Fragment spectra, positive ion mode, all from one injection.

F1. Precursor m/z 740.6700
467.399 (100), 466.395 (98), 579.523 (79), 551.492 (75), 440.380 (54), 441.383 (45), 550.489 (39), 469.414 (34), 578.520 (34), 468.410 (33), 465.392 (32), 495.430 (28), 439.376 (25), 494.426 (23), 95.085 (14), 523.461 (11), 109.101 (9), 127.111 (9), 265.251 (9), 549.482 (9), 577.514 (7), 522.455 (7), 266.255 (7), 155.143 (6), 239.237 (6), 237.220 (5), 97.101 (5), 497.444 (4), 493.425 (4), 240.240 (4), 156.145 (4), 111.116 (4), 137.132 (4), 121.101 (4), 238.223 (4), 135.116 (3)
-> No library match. No formula scored well. Small ions: 155.143 C10H19O+, 109.101 C8H13+, 97.101 C7H13+, 95.085 C7H11+. Observed at 66.4 min.

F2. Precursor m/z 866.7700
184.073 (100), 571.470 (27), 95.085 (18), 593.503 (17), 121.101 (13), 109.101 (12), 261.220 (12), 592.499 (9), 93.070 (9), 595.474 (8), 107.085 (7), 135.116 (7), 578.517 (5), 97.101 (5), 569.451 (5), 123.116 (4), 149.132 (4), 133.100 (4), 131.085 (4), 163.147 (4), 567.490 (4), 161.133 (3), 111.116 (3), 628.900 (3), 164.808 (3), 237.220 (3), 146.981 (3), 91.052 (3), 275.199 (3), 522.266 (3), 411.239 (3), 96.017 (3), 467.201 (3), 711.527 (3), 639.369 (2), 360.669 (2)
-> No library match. No formula scored well. Small ions: 135.116 C10H15+, 121.101 C9H13+, 109.101 C8H13+, 107.085 C8H11+, 97.101 C7H13+, 95.085 C7H11+, 93.070 C7H9+. Observed at 66.3 min.

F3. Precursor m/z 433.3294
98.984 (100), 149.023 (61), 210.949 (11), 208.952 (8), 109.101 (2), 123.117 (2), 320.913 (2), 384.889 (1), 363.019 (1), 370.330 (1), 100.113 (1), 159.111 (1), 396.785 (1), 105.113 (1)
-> Ion formula probably C27H45O4+. Some main peaks are unassigned, so the spectrum may be mixed. Observed at 66.0 min.

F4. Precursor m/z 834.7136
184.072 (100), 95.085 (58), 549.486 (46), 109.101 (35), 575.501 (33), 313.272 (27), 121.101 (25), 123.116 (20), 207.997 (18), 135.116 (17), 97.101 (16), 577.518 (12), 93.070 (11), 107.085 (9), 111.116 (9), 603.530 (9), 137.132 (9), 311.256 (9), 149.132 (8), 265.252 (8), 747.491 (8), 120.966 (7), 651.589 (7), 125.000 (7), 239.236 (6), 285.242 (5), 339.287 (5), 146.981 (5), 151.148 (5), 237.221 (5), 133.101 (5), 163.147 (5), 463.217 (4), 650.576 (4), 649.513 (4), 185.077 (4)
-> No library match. No formula scored well. Small ions: 151.148 C11H19+, 149.132 C11H17+, 137.132 C10H17+, 135.116 C10H15+, 123.116 C9H15+, 121.101 C9H13+, 111.116 C8H15+, 109.101 C8H13+, 107.085 C8H11+, 97.101 C7H13+, 95.085 C7H11+, 93.070 C7H9+. Observed at 66.5 min.

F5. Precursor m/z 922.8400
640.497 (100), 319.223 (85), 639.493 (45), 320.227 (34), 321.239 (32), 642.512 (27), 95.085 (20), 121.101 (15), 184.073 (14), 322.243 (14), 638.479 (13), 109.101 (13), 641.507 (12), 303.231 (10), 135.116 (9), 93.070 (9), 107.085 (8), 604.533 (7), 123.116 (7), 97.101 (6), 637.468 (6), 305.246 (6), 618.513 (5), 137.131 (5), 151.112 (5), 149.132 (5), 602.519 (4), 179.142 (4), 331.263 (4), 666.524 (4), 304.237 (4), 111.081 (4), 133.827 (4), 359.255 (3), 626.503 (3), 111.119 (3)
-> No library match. No formula scored well. Small ions: 135.116 C10H15+, 123.116 C9H15+, 121.101 C9H13+, 109.101 C8H13+, 107.085 C8H11+, 97.101 C7H13+, 95.085 C7H11+, 93.070 C7H9+. Observed at 66.6 min.

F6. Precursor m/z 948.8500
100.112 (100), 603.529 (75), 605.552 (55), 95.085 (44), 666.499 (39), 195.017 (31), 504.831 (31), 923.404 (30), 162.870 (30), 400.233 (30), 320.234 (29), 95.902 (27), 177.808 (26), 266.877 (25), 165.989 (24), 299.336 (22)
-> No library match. No formula scored well. Small ions: 100.112 C6H14N+, 95.085 C7H11+. Observed at 67.0 min.

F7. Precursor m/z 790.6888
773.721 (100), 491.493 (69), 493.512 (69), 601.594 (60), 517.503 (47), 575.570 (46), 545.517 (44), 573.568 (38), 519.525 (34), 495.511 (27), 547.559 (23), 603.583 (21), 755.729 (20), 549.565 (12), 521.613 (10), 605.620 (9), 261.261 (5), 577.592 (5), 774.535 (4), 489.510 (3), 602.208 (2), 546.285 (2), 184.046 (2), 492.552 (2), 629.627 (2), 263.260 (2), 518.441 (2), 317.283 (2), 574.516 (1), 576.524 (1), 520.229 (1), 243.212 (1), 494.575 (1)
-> Ion formula probably C49H92NO6+. Observed at 66.9 min.

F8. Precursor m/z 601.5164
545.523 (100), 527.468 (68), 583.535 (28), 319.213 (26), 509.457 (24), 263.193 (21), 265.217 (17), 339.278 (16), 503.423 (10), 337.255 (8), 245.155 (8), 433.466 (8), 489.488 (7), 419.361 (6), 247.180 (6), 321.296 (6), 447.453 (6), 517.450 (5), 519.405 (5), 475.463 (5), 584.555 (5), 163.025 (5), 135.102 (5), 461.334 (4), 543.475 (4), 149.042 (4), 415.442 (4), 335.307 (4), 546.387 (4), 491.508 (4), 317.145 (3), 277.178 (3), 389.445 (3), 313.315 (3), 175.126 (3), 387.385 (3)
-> Ion formula probably C39H69O4+. A better scan would help confirm this. Some main peaks are unassigned, so the spectrum may be mixed. Observed at 65.8 min.

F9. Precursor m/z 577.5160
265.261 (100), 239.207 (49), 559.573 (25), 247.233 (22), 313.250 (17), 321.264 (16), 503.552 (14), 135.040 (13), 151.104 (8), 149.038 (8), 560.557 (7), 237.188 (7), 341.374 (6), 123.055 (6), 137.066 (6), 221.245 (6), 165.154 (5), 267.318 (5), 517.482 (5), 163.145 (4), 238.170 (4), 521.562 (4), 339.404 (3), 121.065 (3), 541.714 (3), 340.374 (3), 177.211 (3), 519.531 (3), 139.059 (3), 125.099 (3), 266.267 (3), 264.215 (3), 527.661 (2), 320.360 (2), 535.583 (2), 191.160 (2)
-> The ion is C37H69O4+. A better scan would help confirm this. Observed at 66.0 min.

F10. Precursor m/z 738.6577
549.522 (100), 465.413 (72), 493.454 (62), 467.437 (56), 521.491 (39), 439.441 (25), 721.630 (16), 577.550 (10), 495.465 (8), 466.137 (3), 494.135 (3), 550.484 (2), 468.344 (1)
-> The ion is C45H88NO6+. A better scan would help confirm this. Observed at 66.2 min.

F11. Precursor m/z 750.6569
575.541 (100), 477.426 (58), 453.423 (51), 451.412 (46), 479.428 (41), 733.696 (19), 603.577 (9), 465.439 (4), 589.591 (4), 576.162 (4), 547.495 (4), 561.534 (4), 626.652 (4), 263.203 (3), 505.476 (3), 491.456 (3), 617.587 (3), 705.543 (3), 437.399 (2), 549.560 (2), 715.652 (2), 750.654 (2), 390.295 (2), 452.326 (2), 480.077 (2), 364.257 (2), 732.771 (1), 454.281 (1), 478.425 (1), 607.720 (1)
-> The ion is C46H88NO6+. A better scan would help confirm this. Observed at 65.8 min.

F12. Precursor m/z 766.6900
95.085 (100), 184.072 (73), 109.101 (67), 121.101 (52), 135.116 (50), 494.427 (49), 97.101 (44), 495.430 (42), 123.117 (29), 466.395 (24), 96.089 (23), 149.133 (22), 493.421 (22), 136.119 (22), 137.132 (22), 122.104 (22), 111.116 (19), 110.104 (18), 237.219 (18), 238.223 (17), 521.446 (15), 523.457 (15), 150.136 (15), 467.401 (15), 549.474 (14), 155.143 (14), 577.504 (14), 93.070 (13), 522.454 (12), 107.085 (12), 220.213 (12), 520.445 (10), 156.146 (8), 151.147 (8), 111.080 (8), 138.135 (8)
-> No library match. No formula scored well. Small ions: 155.143 C10H19O+, 151.147 C11H19+, 149.133 C11H17+, 137.132 C10H17+, 135.116 C10H15+, 123.117 C9H15+, 121.101 C9H13+, 111.116 C8H15+, 111.080 C7H11O+, 109.101 C8H13+, 107.085 C8H11+, 97.101 C7H13+, 95.085 C7H11+, 93.070 C7H9+. Observed at 66.3 min.

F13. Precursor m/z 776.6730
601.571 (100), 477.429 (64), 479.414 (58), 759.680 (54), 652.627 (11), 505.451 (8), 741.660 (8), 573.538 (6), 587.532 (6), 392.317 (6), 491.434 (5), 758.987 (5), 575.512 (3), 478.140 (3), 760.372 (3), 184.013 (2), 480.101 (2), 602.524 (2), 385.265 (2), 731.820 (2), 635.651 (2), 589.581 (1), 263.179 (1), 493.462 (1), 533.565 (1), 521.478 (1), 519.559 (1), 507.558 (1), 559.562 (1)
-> Ion formula probably C48H90NO6+. Observed at 66.0 min.

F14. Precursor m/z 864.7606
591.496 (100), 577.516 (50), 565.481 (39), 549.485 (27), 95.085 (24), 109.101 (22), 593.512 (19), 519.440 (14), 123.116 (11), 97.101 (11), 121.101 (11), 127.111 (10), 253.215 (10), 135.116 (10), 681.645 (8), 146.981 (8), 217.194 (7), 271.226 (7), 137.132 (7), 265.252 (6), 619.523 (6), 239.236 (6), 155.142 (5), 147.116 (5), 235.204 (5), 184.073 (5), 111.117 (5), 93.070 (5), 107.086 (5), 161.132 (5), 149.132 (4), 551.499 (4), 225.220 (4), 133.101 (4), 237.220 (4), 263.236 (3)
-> Ion formula probably C53H102NO7+. Observed at 66.1 min.
Annotated peaks: 593.512 C37H69O5+; 591.496 C37H67O5+; 577.516 C37H69O4+; 565.481 C35H65O5+; 551.499 C35H67O4+; 549.485 C35H65O4+; 519.440 C33H59O4+; 271.226 C16H31O3+; 265.252 C18H33O+; 253.215 C16H29O2+; 239.236 C16H31O+; 235.204 C16H27O+; 217.194 C16H25+; 161.132 C12H17+; 155.142 C10H19O+; 149.132 C11H17+; 147.116 C11H15+; 137.132 C10H17+; 135.116 C10H15+; 127.111 C8H15O+; 123.116 C9H15+; 121.101 C9H13+; 111.117 C8H15+; 109.101 C8H13+; 107.086 C8H11+; 97.101 C7H13+; 95.085 C7H11+; 93.070 C7H9+

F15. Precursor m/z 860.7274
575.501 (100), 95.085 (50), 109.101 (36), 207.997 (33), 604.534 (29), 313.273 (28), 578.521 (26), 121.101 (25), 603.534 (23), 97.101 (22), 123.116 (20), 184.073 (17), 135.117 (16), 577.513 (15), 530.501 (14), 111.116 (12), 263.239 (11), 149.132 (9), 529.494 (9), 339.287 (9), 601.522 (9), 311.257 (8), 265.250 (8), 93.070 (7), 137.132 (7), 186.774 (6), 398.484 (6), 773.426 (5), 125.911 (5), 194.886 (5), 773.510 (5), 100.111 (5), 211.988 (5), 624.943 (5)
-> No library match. No formula scored well. Small ions: 149.132 C11H17+, 137.132 C10H17+, 135.117 C10H15+, 123.116 C9H15+, 121.101 C9H13+, 111.116 C8H15+, 109.101 C8H13+, 97.101 C7H13+, 95.085 C7H11+, 93.070 C7H9+. Observed at 66.8 min.

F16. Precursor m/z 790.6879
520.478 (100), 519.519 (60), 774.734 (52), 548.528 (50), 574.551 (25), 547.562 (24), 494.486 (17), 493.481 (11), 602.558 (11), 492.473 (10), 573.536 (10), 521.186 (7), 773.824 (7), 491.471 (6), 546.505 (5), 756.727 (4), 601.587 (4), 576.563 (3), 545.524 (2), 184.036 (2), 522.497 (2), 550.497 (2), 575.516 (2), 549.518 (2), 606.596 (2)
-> Ion formula probably C49H92NO6+. Observed at 66.5 min.

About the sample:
Organism or sample type: Mus musculus
MS platform: LTQ Orbitrap Velos
Sample metadata: method: lipidomics LC-MS/MS positive mode, LTQ Orbitrap Velos; material: lung; time: 1 days
Data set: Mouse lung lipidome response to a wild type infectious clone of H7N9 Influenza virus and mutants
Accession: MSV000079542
